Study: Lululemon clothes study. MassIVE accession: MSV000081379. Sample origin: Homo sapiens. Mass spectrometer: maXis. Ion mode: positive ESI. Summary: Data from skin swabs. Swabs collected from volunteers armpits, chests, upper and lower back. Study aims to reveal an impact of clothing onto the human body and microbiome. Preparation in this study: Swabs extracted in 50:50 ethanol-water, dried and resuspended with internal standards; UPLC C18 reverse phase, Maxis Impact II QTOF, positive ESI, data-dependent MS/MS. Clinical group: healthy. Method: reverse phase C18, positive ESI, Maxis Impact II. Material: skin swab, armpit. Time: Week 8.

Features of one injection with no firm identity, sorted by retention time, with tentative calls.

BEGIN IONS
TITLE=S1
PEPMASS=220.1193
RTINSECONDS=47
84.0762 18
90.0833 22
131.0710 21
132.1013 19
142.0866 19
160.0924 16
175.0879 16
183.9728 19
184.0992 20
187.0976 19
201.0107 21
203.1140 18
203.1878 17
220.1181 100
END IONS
The ion is C9H18NO5+. A better scan would help confirm this.

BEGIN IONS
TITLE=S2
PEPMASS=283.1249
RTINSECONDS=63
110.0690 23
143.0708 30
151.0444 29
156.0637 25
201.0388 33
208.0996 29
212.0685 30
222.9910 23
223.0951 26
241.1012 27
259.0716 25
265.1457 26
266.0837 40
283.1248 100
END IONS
Best ion formula, uncertain: C11H20N2NaO5+. This ion alone may not settle the call.

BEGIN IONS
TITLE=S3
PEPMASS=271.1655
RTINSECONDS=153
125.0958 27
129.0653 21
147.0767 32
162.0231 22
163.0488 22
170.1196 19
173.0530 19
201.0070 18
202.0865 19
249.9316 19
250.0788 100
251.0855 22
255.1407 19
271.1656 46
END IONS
The ion is C13H23N2O4+. This ion alone may not settle the call. Much of the strong signal is not assigned to this ion.
